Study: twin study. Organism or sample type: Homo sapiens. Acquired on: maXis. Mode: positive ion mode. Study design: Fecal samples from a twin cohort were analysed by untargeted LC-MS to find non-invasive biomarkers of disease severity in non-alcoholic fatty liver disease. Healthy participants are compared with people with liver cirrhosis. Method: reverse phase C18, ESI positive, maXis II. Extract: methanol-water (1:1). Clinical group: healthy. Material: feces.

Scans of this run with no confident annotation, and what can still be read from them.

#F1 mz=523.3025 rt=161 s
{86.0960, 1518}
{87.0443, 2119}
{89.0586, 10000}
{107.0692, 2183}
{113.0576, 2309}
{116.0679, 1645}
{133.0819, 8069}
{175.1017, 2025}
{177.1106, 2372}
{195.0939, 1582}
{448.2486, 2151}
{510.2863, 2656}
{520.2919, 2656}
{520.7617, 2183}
Fragments with one fitting formula: 107.0692 C4H11O3+, 89.0586 C4H9O2+, 87.0443 C4H7O2+, 86.0960 C5H12N+. Formula: undetermined. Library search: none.

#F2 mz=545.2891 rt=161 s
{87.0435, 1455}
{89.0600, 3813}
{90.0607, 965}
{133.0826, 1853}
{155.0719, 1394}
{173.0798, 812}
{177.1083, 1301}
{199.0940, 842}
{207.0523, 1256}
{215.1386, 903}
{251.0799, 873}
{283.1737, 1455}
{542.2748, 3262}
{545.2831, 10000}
Fragments with one fitting formula: 89.0600 C4H9O2+, 87.0435 C4H7O2+. Formula: undetermined. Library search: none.

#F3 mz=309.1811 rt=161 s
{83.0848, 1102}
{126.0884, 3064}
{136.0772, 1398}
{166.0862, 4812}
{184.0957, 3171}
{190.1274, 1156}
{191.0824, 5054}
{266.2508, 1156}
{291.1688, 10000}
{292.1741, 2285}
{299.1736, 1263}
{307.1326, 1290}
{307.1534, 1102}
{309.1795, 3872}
C16H25N2O4+; most likely C16H24N2O4 as [M+H]+. No structure assigned.

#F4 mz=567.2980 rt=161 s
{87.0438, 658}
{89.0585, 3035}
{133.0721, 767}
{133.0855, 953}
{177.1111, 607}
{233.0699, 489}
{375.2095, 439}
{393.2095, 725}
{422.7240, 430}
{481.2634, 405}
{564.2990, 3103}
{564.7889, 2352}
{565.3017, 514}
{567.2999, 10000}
Ion formula C24H48NaO13+; adduct and structure open. Another ion of the same compound would help confirm this.

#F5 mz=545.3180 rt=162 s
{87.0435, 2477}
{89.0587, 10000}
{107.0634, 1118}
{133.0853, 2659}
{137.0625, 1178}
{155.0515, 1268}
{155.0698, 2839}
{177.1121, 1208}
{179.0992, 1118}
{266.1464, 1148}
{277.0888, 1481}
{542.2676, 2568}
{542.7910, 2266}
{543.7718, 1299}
Ion formula C24H49O13+; adduct and structure open. This scan alone may not settle the call. Confidence 0.91.
Annotated peaks: 87.0435 C4H7O2+; 89.0587 C4H9O2+; 133.0853 C6H13O3+; 155.0698 C8H11O3+; 177.1121 C8H17O4+; 277.0888 C11H17O8+
Candidates for C24H48O13 [M+H]+, with the chance of each: 0.16 O=CCOCCOCCOCCOCCOCCOCCOCCOCCOCCOCCOCCO; 0.84 none of these

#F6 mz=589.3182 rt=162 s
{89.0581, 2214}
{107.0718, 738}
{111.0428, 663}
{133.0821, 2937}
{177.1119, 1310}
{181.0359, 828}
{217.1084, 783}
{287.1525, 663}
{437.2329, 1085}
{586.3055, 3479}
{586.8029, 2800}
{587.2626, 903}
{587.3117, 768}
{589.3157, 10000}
Formula: undetermined. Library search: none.

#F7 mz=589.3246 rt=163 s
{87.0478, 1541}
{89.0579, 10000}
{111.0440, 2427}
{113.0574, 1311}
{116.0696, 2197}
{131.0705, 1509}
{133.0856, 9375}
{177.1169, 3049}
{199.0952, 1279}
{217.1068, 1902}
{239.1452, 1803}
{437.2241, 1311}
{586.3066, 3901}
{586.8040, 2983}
Fragments with one fitting formula: 133.0856 C6H13O3+, 131.0705 C6H11O3+, 116.0696 C5H10NO2+, 111.0440 C6H7O2+. Formula: undetermined. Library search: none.

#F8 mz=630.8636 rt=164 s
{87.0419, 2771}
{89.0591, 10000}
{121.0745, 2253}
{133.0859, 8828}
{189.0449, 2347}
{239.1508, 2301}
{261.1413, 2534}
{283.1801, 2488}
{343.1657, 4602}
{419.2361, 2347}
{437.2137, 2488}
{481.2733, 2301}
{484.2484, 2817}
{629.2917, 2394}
Fragments with one fitting formula: 133.0859 C6H13O3+, 89.0591 C4H9O2+. Formula: undetermined. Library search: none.

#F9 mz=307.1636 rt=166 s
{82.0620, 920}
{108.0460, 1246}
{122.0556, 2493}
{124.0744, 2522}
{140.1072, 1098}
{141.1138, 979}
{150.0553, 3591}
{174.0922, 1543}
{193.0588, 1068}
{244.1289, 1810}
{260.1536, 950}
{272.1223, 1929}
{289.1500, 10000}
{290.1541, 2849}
Best ion formula, uncertain: C16H23N2O4+. This scan alone may not settle the call.

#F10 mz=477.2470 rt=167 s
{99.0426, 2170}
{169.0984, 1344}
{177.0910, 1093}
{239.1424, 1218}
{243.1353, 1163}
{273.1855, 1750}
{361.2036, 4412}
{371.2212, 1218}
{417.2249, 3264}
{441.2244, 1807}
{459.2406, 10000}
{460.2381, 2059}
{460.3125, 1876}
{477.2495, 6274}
Losses from the precursor: 2 H2O to 441.2244, C2H4O2 to 417.2249. Formula: undetermined. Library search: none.

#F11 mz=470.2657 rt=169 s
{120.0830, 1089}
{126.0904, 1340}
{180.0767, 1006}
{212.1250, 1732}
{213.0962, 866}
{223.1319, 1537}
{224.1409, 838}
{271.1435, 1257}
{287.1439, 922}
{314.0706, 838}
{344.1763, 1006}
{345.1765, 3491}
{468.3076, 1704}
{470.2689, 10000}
Formula: undetermined. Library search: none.

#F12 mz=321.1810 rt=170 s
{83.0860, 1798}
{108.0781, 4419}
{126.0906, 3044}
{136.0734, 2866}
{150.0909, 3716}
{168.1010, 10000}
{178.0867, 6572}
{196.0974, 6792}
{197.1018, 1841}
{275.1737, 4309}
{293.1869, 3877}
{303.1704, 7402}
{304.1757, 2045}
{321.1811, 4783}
C17H25N2O4+; most likely C17H24N2O4 as [M+H]+. No structure assigned. This scan alone may not settle the call. Confidence 0.81.
Annotated peaks: 83.0860 C6H11+; 126.0906 C7H12NO+; 150.0909 C9H12NO+; 168.1010 C9H14NO2+; 275.1737 C16H23N2O2+ (loss of CH2O2); 303.1704 C17H23N2O3+ (loss of H2O); 321.1811 C17H25N2O4+ (precursor)

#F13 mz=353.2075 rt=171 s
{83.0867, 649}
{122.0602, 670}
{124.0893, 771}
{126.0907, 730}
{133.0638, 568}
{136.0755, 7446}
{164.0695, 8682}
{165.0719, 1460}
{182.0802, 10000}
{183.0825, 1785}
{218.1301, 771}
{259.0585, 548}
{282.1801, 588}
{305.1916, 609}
Best ion formula, uncertain: C18H29N2O5+. Confidence 0.71.
Annotated peaks: 122.0602 C7H8NO+; 126.0907 C7H12NO+; 133.0638 C9H9O+; 136.0755 C8H10NO+; 164.0695 C9H10NO2+; 182.0802 C9H12NO3+

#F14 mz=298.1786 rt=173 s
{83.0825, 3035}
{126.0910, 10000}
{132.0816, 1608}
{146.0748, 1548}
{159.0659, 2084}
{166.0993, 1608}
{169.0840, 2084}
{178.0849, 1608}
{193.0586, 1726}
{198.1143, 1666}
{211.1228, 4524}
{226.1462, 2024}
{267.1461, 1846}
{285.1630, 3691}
Best ion formula, uncertain: C19H24NO2+. This scan alone may not settle the call. Much of the strong signal is not assigned to this ion.

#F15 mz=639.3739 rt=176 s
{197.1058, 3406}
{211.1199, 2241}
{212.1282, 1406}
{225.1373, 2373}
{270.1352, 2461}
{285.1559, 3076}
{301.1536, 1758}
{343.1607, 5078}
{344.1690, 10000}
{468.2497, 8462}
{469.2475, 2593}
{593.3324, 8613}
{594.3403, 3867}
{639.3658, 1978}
C35H51N4O7+; most likely C35H50N4O7 as [M+H]+. No structure assigned. This scan alone may not settle the call. Confidence 0.72.
Annotated peaks: 197.1058 C13H13N2+; 211.1199 C11H17NO3+•; 212.1282 C11H18NO3+; 225.1373 C15H17N2+; 270.1352 C16H18N2O2+•; 301.1536 C17H21N2O3+; 343.1607 C14H23N4O6+; 344.1690 C16H26NO7+; 468.2497 C26H34N3O5+; 593.3324 C33H45N4O6+ (loss of C2H6O); 639.3658 C35H51N4O7+ (precursor)

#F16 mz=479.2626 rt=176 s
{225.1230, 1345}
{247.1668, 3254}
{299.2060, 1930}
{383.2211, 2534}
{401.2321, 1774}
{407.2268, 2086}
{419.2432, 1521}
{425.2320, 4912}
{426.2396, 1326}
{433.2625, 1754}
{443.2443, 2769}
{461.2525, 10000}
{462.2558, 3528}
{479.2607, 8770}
Best ion formula, uncertain: C26H39O8+. Confidence 0.64.
Annotated peaks: 247.1668 C16H23O2+; 383.2211 C24H31O4+ (loss of C2H8O4); 401.2321 C24H33O5+ (loss of C2H6O3); 419.2432 C24H35O6+ (loss of C2H4O2); 425.2320 C26H33O5+ (loss of 3 H2O); 426.2396 C26H34O5+•; 461.2525 C26H37O7+ (loss of H2O); 479.2607 C26H39O8+ (precursor)

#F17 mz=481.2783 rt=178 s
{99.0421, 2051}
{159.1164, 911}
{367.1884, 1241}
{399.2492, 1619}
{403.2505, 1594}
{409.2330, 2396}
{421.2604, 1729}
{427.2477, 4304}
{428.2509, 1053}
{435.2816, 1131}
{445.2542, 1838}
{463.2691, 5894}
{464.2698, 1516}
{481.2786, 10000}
C26H41O8+; most likely C26H40O8 as [M+H]+. No structure assigned. Confidence 0.76.
Annotated peaks: 159.1164 C12H15+; 367.1884 C23H27O4+; 399.2492 C25H35O4+ (loss of CH6O4); 409.2330 C26H33O4+ (loss of H8O4); 427.2477 C26H35O5+ (loss of 3 H2O); 445.2542 C26H37O6+ (loss of 2 H2O); 463.2691 C26H39O7+ (loss of H2O); 481.2786 C26H41O8+ (precursor)

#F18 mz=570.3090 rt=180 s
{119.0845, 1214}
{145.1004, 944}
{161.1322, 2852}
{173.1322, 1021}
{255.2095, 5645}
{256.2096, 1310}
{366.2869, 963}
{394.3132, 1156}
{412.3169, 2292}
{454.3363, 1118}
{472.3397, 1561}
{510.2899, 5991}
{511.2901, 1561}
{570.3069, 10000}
Best ion formula, uncertain: C29H48NO8S+. Confidence 0.53.
Annotated peaks: 119.0845 C9H11+; 145.1004 C11H13+; 161.1322 C12H17+; 173.1322 C13H17+; 255.2095 C19H27+; 256.2096 C15H30NS+; 472.3397 C29H46NO4+ (loss of H2O4S); 570.3069 C29H48NO8S+ (precursor)

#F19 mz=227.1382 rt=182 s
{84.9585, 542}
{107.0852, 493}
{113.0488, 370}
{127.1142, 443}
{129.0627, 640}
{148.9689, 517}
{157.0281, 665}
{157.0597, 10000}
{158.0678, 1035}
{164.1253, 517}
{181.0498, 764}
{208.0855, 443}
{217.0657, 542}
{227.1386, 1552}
[M+H]+ of C11H18N2O3; best candidate, uncertain: pentobarbital, CCCC(C)C1(CC)C(=O)NC(=O)NC1=O. Class: Azolidines. This scan alone may not settle the call. Confidence 0.69.
Annotated peaks: 107.0852 C8H11+; 157.0597 C6H9N2O3+ (loss of C5H10); 227.1386 C11H19N2O3+ (precursor)
Candidates for C11H18N2O3 [M+H]+, with the chance of each: 0.69 pentobarbital, CCCC(C)C1(CC)C(=O)NC(=O)NC1=O; 0.31 none of these

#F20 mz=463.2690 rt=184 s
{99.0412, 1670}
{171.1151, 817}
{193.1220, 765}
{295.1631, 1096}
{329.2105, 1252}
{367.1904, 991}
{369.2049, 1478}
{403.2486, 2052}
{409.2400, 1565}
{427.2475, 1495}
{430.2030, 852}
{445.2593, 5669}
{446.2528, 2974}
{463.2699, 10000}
Ion formula C26H39O7+; adduct and structure open.

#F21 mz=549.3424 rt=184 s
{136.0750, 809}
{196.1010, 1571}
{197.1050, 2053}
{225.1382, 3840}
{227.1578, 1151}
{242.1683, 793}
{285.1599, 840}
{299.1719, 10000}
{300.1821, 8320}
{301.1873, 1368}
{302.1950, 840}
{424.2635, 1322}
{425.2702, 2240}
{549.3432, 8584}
Ion formula C32H45N4O4+; adduct and structure open. This scan alone may not settle the call.

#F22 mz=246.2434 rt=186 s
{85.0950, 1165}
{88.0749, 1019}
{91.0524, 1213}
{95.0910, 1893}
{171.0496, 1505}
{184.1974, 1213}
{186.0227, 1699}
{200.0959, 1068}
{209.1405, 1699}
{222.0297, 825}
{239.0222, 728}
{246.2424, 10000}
Best ion formula, uncertain: C14H32NO2+. This scan alone may not settle the call.

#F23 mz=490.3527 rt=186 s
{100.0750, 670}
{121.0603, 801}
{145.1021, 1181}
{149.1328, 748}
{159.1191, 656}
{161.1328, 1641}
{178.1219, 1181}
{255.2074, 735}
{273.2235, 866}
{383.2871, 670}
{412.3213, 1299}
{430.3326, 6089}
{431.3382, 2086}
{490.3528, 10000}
Ion formula C29H48NO5+; adduct and structure open. This scan alone may not settle the call.

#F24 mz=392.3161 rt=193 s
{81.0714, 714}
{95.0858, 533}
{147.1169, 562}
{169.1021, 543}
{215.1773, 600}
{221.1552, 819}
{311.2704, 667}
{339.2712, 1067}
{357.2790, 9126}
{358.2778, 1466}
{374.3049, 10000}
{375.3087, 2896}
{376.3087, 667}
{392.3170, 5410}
Losses from the precursor: H2O to 374.3049, H2O + NH3 to 357.2790. Candidate ion formulas, none certain: C24H42NO3+ 0.95. Top candidate: [M+H]+ of C24H41NO3. Under C24H42NO3+: fragment formulas: 374.3049 C24H40NO2+, 357.2790 C24H37O2+, 311.2704 C23H35+, 215.1773 C16H23+, 147.1169 C11H15+, 95.0858 C7H11+. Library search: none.

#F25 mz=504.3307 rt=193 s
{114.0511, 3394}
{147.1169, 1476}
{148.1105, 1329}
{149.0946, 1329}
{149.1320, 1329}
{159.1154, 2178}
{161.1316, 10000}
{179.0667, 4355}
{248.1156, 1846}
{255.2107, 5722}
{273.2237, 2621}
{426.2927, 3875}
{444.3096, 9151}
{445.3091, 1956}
Losses from the precursor: C2H4O2 to 444.3096. Fragments with one fitting formula: 161.1316 C12H17+, 159.1154 C12H15+, 149.1320 C11H17+, 147.1169 C11H15+. Formula: undetermined. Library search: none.

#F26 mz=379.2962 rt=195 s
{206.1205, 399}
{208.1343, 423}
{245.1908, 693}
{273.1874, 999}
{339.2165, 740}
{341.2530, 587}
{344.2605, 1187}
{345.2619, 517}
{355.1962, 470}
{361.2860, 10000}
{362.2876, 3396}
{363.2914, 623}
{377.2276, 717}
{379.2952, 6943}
Best ion formula, uncertain: C22H39N2O3+. This scan alone may not settle the call.

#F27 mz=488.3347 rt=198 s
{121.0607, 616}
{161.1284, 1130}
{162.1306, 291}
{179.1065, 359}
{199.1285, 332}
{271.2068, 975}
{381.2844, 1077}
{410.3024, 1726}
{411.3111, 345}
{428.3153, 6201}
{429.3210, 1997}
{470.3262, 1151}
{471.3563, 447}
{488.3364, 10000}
C29H46NO5+; most likely C29H45NO5 as [M+H]+. No structure assigned. Class: Steroids and steroid derivatives. Confidence 0.90.
Annotated peaks: 179.1065 C11H15O2+; 381.2844 C22H39NO4+•; 410.3024 C27H40NO2+ (loss of C2H6O3); 428.3153 C27H42NO3+ (loss of C2H4O2); 470.3262 C29H44NO4+ (loss of H2O); 488.3364 C29H46NO5+ (precursor)

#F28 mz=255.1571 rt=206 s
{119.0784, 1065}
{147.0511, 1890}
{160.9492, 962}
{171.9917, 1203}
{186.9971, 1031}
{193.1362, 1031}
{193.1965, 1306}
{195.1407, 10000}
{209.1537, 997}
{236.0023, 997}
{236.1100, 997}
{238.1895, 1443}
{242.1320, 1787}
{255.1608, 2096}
Best ion formula, uncertain: C14H23O4+. This scan alone may not settle the call. Much of the strong signal is not assigned to this ion.

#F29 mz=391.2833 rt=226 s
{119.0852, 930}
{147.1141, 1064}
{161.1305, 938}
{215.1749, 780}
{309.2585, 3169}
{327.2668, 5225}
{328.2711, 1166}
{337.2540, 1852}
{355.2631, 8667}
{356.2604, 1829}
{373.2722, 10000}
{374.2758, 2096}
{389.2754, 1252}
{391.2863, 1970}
Ion formula C24H39O4+; adduct and structure open. This scan alone may not settle the call. Confidence 0.95.
Annotated peaks: 119.0852 C9H11+; 327.2668 C23H35O+ (loss of CH2O2 + H2O); 355.2631 C24H35O2+ (loss of 2 H2O); 373.2722 C24H37O3+ (loss of H2O); 391.2863 C24H39O4+ (precursor)
Candidates for C24H38O4 [M+H]+, with the chance of each: 0.07 12-Ketolithocholic acid, CC(CCC(=O)O)C1CCC2C3CCC4CC(O)CCC4(C)C3CC(=O)C12C; 0.05 3beta-Hydroxy-11-oxo-5beta-cholan-24-oic Acid, CC(CCC(=O)O)C1CCC2C3CCC4CC(O)CCC4(C)C3C(=O)CC12C; 0.88 none of these
